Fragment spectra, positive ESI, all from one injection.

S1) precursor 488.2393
strong (>30%): 86.0966 [C5H12N+] 154.0865 [C8H12NO2+] 182.0814 [C9H12NO3+] 295.1655 [C15H23N2O4+]
medium (5-30%): 95.0857 [C7H11+] 107.0856 [C8H11+] 109.1013 [C8H13+] 120.0810 [C8H10N+] 121.1013 138.0551 [C7H8NO2+] 166.0865 [C9H12NO2+] 210.0763 [C10H12NO4+] 296.1690 323.1605 [C16H23N2O5+]
Call: Best ion formula, uncertain: C25H34N3O7+. Confidence 0.54. It comes off at 3.6 min.

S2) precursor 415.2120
strong (>30%): 119.0857 [C9H11+]
medium (5-30%): 60.0813 67.0547 [C5H7+] 69.0703 [C5H9+] 81.0701 [C6H9+] 83.0857 [C6H11+] 85.0286 [C4H5O2+] 95.0856 [C7H11+] 97.1013 [C7H13+] 107.0856 [C8H11+] 109.1013 [C8H13+] 120.0891 123.1170 [C9H15+] 135.0806 [C9H11O+]
Call: Likely formula C24H30O6 ([M+H]+, ion C24H31O6+). Confidence 0.72. It comes off at 4.7 min.

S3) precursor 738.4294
strong (>30%): 81.0701 [C6H9+] 95.0856 [C7H11+] 279.2321 [C18H31O2+]
medium (5-30%): 67.0547 [C5H7+] 109.1013 [C8H13+] 123.1170 [C9H15+] 135.1171 [C10H15+] 137.1327 [C10H17+] 151.1481 [C11H19+] 173.1327 [C13H17+] 209.1537 [C13H21O2+] 243.2110 [C18H27+] 261.2217 [C18H29O+] 280.2353
Call: Best ion formula, uncertain: C36H68NO10S2+. This ion alone may not settle the call. Confidence 0.72. It comes off at 4.0 min.

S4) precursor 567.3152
strong (>30%): 70.0655 [C4H8N+] 86.0967 [C5H12N+] 95.0857 [C7H11+] 116.0707 [C5H10NO2+] 120.0809 [C8H10N+] 311.1756 [C19H23N2O2+]
medium (5-30%): 81.0702 [C6H9+] 96.0445 [C5H6NO+] 105.0699 [C8H9+] 121.1014 131.0493 [C9H7O+] 137.0597 [C8H9O2+] 234.1489 [C14H20NO2+] 259.1078 [C14H15N2O3+]
Call: Best ion formula, uncertain: C29H44N4NaO6+. This ion alone may not settle the call. Confidence 0.55. It comes off at 3.4 min.

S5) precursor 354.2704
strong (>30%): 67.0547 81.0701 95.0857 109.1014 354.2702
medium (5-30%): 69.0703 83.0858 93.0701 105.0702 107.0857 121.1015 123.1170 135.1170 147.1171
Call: Small ions: 147.1171 C11H15+, 135.1170 C10H15+, 123.1170 C9H15+, 109.1014 C8H13+, 107.0857 C8H11+, 105.0702 C8H9+, 95.0857 C7H11+, 93.0701 C7H9+, 83.0858 C6H11+, 81.0701 C6H9+, 69.0703 C5H9+, 67.0547 C5H7+. It comes off at 5.0 min.

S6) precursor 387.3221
strong (>30%): 115.0868 [C5H11N2O+]
medium (5-30%): 70.0656 [C4H8N+] 95.0857 [C7H11+] 116.0708 [C5H10NO2+] 116.0901 126.0222 351.3014 [C21H39N2O2+ loss of 2 H2O] 369.3117 [C21H41N2O3+ loss of H2O]
weak (<5%): 74.0968 81.0702 [C6H9+] 109.1015 121.1015 141.0658 387.3218 [C21H43N2O4+ (precursor)]
Call: Tentatively 3-hydroxyhexadecanoyl ornithine, CCCCCCCCCCCCCC(O)CC(=O)NC(CCCN)C(=O)O or a related isomer (C21H42N2O4, [M+H]+). Class: Carboxylic acids and derivatives. Confidence 0.54. It comes off at 4.4 min.
Chance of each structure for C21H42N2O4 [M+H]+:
  3-hydroxyhexadecanoyl ornithine, CCCCCCCCCCCCCC(O)CC(=O)NC(CCCN)C(=O)O (54%)
  none of these (46%)

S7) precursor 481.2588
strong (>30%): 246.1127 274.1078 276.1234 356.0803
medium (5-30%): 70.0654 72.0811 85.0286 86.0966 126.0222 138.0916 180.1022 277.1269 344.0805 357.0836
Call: Ion formula C21H41N2O8S+; adduct and structure open. A better scan would help confirm this. It comes off at 2.9 min.

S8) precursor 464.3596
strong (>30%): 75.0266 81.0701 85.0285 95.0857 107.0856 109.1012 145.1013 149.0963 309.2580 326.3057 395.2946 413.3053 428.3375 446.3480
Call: Precursor loses 2 H2O to 428.3375. Small ions: 149.0963 C10H13O+, 145.1013 C11H13+, 109.1012 C8H13+, 107.0856 C8H11+, 95.0857 C7H11+, 85.0285 C4H5O2+, 81.0701 C6H9+. It comes off at 4.7 min.

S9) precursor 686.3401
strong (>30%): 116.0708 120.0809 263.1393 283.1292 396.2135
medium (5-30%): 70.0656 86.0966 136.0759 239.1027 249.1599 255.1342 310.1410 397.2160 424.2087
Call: Tentative formulas, best first: C37H49N3NaO8+, score 0.14. Small ions: 136.0759 C8H10NO+, 120.0809 C8H10N+, 116.0708 C5H10NO2+, 86.0966 C5H12N+, 70.0656 C4H8N+. Possible markers: 120.0809 (phenylalanine immonium), 70.0656 (proline immonium). It comes off at 3.4 min.

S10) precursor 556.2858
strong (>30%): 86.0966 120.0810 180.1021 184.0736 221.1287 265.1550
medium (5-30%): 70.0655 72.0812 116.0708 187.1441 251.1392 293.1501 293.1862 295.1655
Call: Small ions: 120.0810 C8H10N+, 116.0708 C5H10NO2+, 86.0966 C5H12N+, 72.0812 C4H10N+, 70.0655 C4H8N+. Possible markers: 120.0810 (phenylalanine immonium), 70.0655 (proline immonium). It comes off at 2.9 min.

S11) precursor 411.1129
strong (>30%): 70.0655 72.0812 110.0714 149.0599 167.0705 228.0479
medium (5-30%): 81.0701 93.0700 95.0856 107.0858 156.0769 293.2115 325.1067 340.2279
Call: Tentative formulas, best first: C20H19N4O4S+, score 0.50. Top candidate: [M+H]+ of C20H18N4O4S. Assuming C20H19N4O4S+: main product ions: 228.0479 C13H10NOS+, 167.0705 C9H11O3+, 156.0769 C6H10N3O2+, 149.0599 C9H9O2+, 110.0714 C5H8N3+, 107.0858 C8H11+, 95.0856 C7H11+, 93.0700 C7H9+, 81.0701 C6H9+, 72.0812 C4H10N+, 70.0655 C4H8N+. It comes off at 3.0 min.

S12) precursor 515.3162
strong (>30%): 126.0221 [C2H8NO3S+] 259.1808 [C16H23N2O+]
medium (5-30%): 85.0286 [C4H5O2+] 86.0967 [C5H12N+] 95.0857 [C7H11+] 112.1122 [C7H14N+] 116.0708 [C5H10NO2+] 162.0552 [C9H8NO2+] 177.0548 [C10H9O3+] 257.2268 [C19H29+] 287.1758 337.2529 355.2640 [C24H35O2+] 480.2781 [C26H42NO5S+ loss of H2O + NH3]
Call: Best ion formula, uncertain: C26H47N2O6S+. Class: Steroids and steroid derivatives. Confidence 0.80. It comes off at 3.6 min.

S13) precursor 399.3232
strong (>30%): 70.0655 [C4H8N+] 72.0811 [C4H10N+] 81.0701 [C6H9+] 85.0285 [C4H5O2+] 95.0856 [C7H11+] 133.1013 [C10H13+] 363.3009 [C22H39N2O2+ loss of 2 H2O] 381.3117 [C22H41N2O3+ loss of H2O]
medium (5-30%): 86.0965 [C5H12N+] 93.0700 [C7H9+] 107.0857 [C8H11+] 119.0856 [C9H11+] 121.1014 399.3218 [C22H43N2O4+ (precursor)]
Call: Likely formula C22H42N2O4 ([M+H]+, ion C22H43N2O4+). Confidence 0.88. It comes off at 3.4 min.

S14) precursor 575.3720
strong (>30%): 126.0221 [C2H8NO3S+] 145.1013 [C11H13+] 159.1170 [C12H15+] 379.3002 504.3152 [C29H46NO4S+ loss of H9NO3]
medium (5-30%): 81.0702 [C6H9+] 95.0856 [C7H11+] 107.0857 [C8H11+] 109.1012 [C8H13+] 116.0708 [C5H10NO2+] 199.1480 [C15H19+] 241.1949 [C18H25+] 253.1952 [C19H25+] 505.3182
Call: Tentatively CC(CCCC(C)C1CCC2C3C(O)CC4CC(O)CCC4(C)C3CC(O)C12C)C(=O)NCCS(=O)(=O)O or a related isomer (C29H51NO7S, [M+NH4]+). Class: Steroids and steroid derivatives. Confidence 0.52. It comes off at 3.9 min.
Chance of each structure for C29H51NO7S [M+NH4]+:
  CC(CCCC(C)C1CCC2C3C(O)CC4CC(O)CCC4(C)C3CC(O)C12C)C(=O)NCCS(=O)(=O)O (27%)
  CC(CCCC(C)C1CCC2C3C(O)CC4CC(O)CC(O)C4(C)C3CCC12C)C(=O)NCCS(=O)(=O)O (3%)
  none of these (70%)

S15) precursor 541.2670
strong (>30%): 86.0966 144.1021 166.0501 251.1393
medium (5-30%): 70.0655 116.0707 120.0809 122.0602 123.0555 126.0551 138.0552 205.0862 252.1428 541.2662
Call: Small ions: 144.1021 C7H14NO2+, 138.0552 C7H8NO2+, 126.0551 C6H8NO2+, 123.0555 C6H7N2O+, 122.0602 C7H8NO+, 120.0809 C8H10N+, 116.0707 C5H10NO2+, 86.0966 C5H12N+, 70.0655 C4H8N+. Possible markers: 86.0966 (leucine or isoleucine immonium). It comes off at 2.9 min.

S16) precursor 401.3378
strong (>30%): 72.0811 [C4H10N+] 228.0480 401.3378 [C22H45N2O4+ (precursor)]
medium (5-30%): 67.0546 [C5H7+] 81.0701 [C6H9+] 93.0700 [C7H9+] 95.0856 [C7H11+] 107.0857 [C8H11+] 109.1013 [C8H13+] 121.1013 348.2896 [C22H38NO2+ loss of 2 H2O + NH3] 365.3166 [C22H41N2O2+ loss of 2 H2O] 366.3008 [C22H40NO3+ loss of H2O + NH3] 383.3271 [C22H43N2O3+ loss of H2O]
Call: Likely formula C22H44N2O4 ([M+H]+, ion C22H45N2O4+). Confidence 0.80. It comes off at 3.6 min.

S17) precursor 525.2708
strong (>30%): 120.0809 [C8H10N+] 150.0551 [C8H8NO2+]
medium (5-30%): 70.0655 [C4H8N+] 81.0701 [C6H9+] 95.0857 [C7H11+] 107.0858 [C8H11+] 109.1014 [C8H13+] 116.0707 [C5H10NO2+] 121.1014 122.0602 [C7H8NO+] 145.1013 [C11H13+] 149.0964 [C10H13O+] 151.0583 263.1394 [C14H19N2O3+]
Call: Best ion formula, uncertain: C28H37N4O6+. This ion alone may not settle the call. Confidence 0.61. It comes off at 3.6 min.

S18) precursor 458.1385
strong (>30%): 116.0708 [C5H10NO2+] 228.0480 [C13H10NOS+] 274.0535 [C14H12NO3S+] 315.0801 [C16H15N2O3S+]
medium (5-30%): 59.0496 [C3H7O+] 70.0655 [C4H8N+] 114.0916 [C6H12NO+] 131.0705 [C6H11O3+] 229.0515 256.0430 [C14H10NO2S+] 275.0570 297.0693 [C16H13N2O2S+] 316.0836 343.0750 [C17H15N2O4S+]
Call: Best ion formula, uncertain: C22H24N3O6S+. This ion alone may not settle the call. Confidence 0.71. It comes off at 3.6 min.

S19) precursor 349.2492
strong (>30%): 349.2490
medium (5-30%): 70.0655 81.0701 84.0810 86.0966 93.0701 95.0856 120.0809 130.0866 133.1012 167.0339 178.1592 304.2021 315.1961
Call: Small ions: 133.1012 C10H13+, 130.0866 C6H12NO2+, 120.0809 C8H10N+, 95.0856 C7H11+, 93.0701 C7H9+, 86.0966 C5H12N+, 84.0810 C5H10N+, 81.0701 C6H9+, 70.0655 C4H8N+. Possible markers: 120.0809 (phenylalanine immonium), 86.0966 (leucine or isoleucine immonium), 84.0810 (lysine or pipecolate immonium). It comes off at 2.9 min.

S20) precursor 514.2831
strong (>30%): 126.0221 [C2H8NO3S+]
medium (5-30%): 133.1014 [C10H13+] 145.1014 [C11H13+] 159.1171 [C12H15+] 208.0641 [C7H14NO4S+] 225.1637 [C17H21+] 229.1590 [C16H21O+] 243.1745 [C17H23O+] 253.1953 [C19H25+] 255.2112 [C19H27+] 317.2271 [C24H29+] 335.2373 [C24H31O+] 353.2480 [C24H33O2+] 478.2631 [C26H40NO5S+ loss of 2 H2O]
Call: Likely formula C26H43NO7S ([M+H]+, ion C26H44NO7S+). Class: Steroids and steroid derivatives. Confidence 0.77. It comes off at 3.3 min.
Chance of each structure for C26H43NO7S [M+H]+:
  7-oxo-taurodeoxycholate, CC(CCC(=O)NCCS(=O)(=O)O)C1CCC2C3C(=O)CC4CC(O)CCC4(C)C3CC(O)C12C (11%)
  CC(CCC(=O)NCCS(=O)(=O)O)C1CCC2C3C(=O)C(O)C4CC(O)CCC4(C)C3CCC12C (in silico) (6%)
  none of these (83%)

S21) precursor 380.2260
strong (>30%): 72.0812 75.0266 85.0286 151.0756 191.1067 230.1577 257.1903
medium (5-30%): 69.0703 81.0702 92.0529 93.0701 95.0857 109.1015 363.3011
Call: Tentative formulas, best first: C21H34NO3S+, score 0.81. Top candidate: [M+H]+ of C21H33NO3S. Assuming C21H34NO3S+: fragments: 257.1903 C18H25O+, 230.1577 C12H24NOS+, 191.1067 C12H15O2+, 151.0756 C9H11O2+, 109.1015 C8H13+, 95.0857 C7H11+, 93.0701 C7H9+, 92.0529 C3H10NS+, 85.0286 C4H5O2+, 81.0702 C6H9+, 75.0266 C3H7S+, 72.0812 C4H10N+, 69.0703 C5H9+. It comes off at 4.5 min.

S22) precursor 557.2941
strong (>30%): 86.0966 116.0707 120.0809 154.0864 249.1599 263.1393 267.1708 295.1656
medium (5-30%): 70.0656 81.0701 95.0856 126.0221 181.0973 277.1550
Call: Small ions: 154.0864 C8H12NO2+, 120.0809 C8H10N+, 116.0707 C5H10NO2+, 95.0856 C7H11+, 86.0966 C5H12N+, 81.0701 C6H9+, 70.0656 C4H8N+. Possible markers: 120.0809 (phenylalanine immonium), 86.0966 (leucine or isoleucine immonium), 70.0656 (proline immonium). It comes off at 3.5 min.

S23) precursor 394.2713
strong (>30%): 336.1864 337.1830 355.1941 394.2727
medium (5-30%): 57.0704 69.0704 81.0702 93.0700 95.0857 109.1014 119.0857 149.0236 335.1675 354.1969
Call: Best ion formula, uncertain: C24H37NNaO2+. This ion alone may not settle the call. It comes off at 5.8 min.

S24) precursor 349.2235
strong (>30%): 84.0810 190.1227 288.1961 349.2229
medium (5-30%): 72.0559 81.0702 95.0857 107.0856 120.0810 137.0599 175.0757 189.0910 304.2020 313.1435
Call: Tentative formulas, best first: C18H29N4O3+, score 0.66. Top candidate: [M+H]+ of C18H28N4O3. Assuming C18H29N4O3+: main product ions: 304.2020 C17H26N3O2+, 190.1227 C12H16NO+, 189.0910 C12H13O2+, 175.0757 C11H11O2+, 137.0599 C8H9O2+, 120.0810 C8H10N+, 107.0856 C8H11+, 95.0857 C7H11+, 84.0810 C5H10N+, 81.0702 C6H9+. Precursor loses CH3NO to 304.2020. It comes off at 2.8 min.

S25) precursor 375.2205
strong (>30%): 67.0547 [C5H7+] 81.0701 [C6H9+] 95.0856 [C7H11+] 109.1013 [C8H13+]
medium (5-30%): 69.0703 [C5H9+] 93.0700 [C7H9+] 107.0857 [C8H11+] 119.0857 [C9H11+] 121.1015 123.1169 [C9H15+] 125.0962 [C8H13O+] 135.1172 [C10H15+] 163.0756 [C10H11O2+] 293.2476 [C19H33O2+ loss of H2O3S]
Call: Best ion formula, uncertain: C19H35O5S+. This ion alone may not settle the call. Confidence 0.72. It comes off at 4.6 min.

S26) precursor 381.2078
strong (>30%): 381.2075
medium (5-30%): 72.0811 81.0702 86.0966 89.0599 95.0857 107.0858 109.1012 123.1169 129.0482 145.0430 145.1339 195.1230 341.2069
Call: Small ions: 145.1339 C7H17N2O+, 123.1169 C9H15+, 109.1012 C8H13+, 107.0858 C8H11+, 95.0857 C7H11+, 89.0599 C4H9O2+, 86.0966 C5H12N+, 81.0702 C6H9+, 72.0811 C4H10N+. Possible markers: 89.0599 (polyethylene glycol unit), 86.0966 (leucine or isoleucine immonium). It comes off at 5.6 min.

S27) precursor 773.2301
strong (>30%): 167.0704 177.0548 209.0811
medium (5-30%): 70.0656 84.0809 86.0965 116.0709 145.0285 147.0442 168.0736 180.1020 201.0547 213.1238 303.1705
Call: Small ions: 116.0709 C5H10NO2+, 86.0965 C5H12N+, 84.0809 C5H10N+, 70.0656 C4H8N+. Possible markers: 70.0656 (proline immonium). It comes off at 2.8 min.

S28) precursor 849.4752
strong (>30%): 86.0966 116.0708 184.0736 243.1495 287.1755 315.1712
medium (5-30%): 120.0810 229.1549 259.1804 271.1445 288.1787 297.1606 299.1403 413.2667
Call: Small ions: 120.0810 C8H10N+, 116.0708 C5H10NO2+, 86.0966 C5H12N+. Possible markers: 120.0810 (phenylalanine immonium). It comes off at 4.8 min.

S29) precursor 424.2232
strong (>30%): 84.0810 [C5H10N+] 120.0810 [C8H10N+] 148.0759 [C9H10NO+] 231.1496 [C14H19N2O+] 277.1551 [C15H21N2O3+]
medium (5-30%): 121.0843 130.0654 [C9H8N+] 149.0963 [C10H13O+] 186.1279 [C13H16N+] 222.1280 [C16H16N+] 232.1531 278.1586 333.1966 [C22H25N2O+ loss of C2H5NO3] 379.2023 [C23H27N2O3+ loss of CH3NO]
Call: Likely formula C24H29N3O4 ([M+H]+, ion C24H30N3O4+). Class: Carboxylic acids and derivatives. Confidence 0.77. It comes off at 4.4 min.

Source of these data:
Organism or sample type: Mus musculus
MS platform: Q Exactive
Preparation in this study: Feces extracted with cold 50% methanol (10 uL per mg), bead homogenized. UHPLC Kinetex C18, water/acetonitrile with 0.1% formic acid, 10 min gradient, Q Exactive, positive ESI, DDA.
Material: feces
Method: C18 positive mode DDA Q Exactive
Title: Maternal Infant Mouse Antibiotics
